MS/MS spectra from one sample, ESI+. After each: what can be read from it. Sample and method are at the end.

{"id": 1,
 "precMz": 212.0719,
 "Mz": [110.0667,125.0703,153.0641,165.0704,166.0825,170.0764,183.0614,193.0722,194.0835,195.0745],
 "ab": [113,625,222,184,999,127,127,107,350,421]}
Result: No formula scored well. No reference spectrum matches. Retention time: 34 s.

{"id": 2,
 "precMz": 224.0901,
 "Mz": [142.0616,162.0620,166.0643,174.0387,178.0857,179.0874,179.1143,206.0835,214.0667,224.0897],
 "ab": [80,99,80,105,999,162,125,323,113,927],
 "ion": ["","","","","C10H12NO2+","","","","","C11H14NO4+ (precursor)"]}
Result: Ion formula probably C11H14NO4+. Retention time: 35 s.

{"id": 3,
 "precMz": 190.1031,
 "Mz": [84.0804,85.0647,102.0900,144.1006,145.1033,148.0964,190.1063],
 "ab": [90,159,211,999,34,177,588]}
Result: No formula scored well. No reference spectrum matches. Retention time: 36 s.

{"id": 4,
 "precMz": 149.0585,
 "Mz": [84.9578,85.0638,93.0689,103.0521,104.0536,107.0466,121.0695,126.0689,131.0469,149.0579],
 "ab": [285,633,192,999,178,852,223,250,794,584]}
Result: Ion C9H9O2+, likely [M+H]+ of C9H8O2; structure open. Retention time: 40 s.

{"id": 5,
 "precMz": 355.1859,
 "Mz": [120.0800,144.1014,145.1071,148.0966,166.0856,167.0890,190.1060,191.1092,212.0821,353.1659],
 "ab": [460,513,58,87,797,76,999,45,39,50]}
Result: Low-mass fragments fit 120.0800 C8H10N+. Often a marker: 120.0800 (phenylalanine immonium); isomers are possible. Formula candidates: C17H27N2O6+, score 0.27. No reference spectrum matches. Retention time: 40 s.

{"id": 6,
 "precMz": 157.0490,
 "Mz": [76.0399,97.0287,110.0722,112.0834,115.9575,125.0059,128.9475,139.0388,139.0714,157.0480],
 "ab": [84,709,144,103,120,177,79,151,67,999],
 "ion": ["","C5H5O2+","","","","","","C7H7O3+","","C7H9O4+ (precursor)"]}
Result: Ion formula probably C7H9O4+. Retention time: 41 s.

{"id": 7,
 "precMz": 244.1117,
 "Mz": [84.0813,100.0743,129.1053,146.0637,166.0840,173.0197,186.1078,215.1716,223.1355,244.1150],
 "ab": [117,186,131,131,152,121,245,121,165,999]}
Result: Low-mass fragments fit 84.0813 C5H10N+. Often a marker: 84.0813 (lysine or pipecolate immonium); isomers are possible. No formula scored well. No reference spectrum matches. Retention time: 42 s.

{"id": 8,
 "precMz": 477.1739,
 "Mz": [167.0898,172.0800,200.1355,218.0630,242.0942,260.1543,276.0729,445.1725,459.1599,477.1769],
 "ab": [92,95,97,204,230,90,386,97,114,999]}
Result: Losses from the precursor: H2O to 459.1599. Formula candidates: C23H24F3N4O4+, score 0.13. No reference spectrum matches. Retention time: 56 s.

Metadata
Sample origin: Homo sapiens
MS platform: maXis
Study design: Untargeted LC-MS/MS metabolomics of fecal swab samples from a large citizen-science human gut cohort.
Clinical group: unhealthy (not otherwise specified)
Extract: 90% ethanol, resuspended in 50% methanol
Material: feces
Data set: AmericanGut3K dataset
Keywords: Fecal
Accession: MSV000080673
